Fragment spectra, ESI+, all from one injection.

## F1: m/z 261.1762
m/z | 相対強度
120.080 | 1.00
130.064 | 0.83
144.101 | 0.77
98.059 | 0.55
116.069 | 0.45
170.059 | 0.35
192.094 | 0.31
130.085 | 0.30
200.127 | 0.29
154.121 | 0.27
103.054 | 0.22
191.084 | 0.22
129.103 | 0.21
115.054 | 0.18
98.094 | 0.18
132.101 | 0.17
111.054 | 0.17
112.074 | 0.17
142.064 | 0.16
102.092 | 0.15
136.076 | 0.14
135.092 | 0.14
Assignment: Small ions: 98.094 C6H12N+. Candidate ion formulas, none certain: C12H25N2O4+ (86% of fragment height). tR 3.6 min.

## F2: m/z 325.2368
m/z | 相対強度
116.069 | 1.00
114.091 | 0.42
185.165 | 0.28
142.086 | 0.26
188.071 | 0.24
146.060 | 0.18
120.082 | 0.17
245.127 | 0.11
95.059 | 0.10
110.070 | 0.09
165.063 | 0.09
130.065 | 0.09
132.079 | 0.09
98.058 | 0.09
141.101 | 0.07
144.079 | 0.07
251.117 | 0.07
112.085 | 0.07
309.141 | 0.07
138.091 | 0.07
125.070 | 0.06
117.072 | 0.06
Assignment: Small ions: 116.069 C5H10NO2+. tR 4.9 min.

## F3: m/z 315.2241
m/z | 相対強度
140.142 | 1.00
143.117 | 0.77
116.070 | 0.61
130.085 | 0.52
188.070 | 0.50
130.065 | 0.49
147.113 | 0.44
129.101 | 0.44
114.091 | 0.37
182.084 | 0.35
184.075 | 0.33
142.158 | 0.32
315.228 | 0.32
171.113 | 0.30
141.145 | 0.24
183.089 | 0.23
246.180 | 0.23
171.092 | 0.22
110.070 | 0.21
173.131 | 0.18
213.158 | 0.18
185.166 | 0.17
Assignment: Small ions: 142.158 C9H20N+, 140.142 C9H18N+, 116.070 C5H10NO2+. Candidate ion formulas, none certain: C16H31N2O4+ (77% of fragment height). tR 5.3 min.

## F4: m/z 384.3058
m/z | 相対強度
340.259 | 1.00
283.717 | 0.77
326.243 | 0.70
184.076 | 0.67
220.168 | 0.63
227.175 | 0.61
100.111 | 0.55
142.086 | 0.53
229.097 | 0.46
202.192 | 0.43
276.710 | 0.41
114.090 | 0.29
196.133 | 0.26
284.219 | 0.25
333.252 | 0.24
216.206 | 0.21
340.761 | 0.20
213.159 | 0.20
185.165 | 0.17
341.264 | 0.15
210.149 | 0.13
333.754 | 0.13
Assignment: Small ions: 100.111 C6H14N+. tR 6.0 min.

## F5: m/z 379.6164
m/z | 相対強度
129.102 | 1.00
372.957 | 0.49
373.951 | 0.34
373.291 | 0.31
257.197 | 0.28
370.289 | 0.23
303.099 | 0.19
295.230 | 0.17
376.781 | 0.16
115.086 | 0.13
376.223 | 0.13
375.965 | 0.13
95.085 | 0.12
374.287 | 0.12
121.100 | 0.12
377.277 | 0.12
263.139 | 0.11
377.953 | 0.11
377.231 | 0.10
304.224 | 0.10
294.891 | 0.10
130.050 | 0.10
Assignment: Small ions: 115.086 C5H11N2O+. tR 6.5 min.

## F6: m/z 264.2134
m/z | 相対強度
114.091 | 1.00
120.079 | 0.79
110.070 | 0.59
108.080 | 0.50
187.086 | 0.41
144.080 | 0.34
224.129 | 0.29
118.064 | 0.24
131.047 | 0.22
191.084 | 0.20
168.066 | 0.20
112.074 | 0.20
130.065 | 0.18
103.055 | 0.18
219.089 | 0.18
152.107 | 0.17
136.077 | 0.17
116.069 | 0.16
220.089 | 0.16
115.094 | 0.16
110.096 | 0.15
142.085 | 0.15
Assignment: No annotation. tR 4.5 min.

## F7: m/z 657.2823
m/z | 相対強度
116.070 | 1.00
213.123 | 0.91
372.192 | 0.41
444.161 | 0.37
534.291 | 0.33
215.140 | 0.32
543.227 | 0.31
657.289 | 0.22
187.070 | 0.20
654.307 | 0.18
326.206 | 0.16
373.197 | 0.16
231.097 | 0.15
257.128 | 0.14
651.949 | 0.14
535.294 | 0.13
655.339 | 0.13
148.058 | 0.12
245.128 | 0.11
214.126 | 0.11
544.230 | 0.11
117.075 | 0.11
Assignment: Small ions: 116.070 C5H10NO2+. tR 4.9 min.

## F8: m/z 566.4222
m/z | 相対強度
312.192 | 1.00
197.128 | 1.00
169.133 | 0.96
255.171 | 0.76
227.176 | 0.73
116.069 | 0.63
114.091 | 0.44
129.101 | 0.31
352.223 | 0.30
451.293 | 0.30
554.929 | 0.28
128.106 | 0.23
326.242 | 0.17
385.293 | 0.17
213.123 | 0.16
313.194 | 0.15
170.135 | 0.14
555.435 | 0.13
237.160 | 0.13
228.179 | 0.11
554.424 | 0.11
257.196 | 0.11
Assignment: Small ions: 116.069 C5H10NO2+. tR 6.0 min.

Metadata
Organism or sample type: Photorhabdus or Xenorhabdus
Acquired on: impact
Preparation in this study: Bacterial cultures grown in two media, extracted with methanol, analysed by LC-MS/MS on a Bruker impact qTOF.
Extract: methanol
Method: Bruker impact qTOF LC-MS/MS
Material: bacterial culture extract
Study: PhotoXeno Thai screen
Keywords: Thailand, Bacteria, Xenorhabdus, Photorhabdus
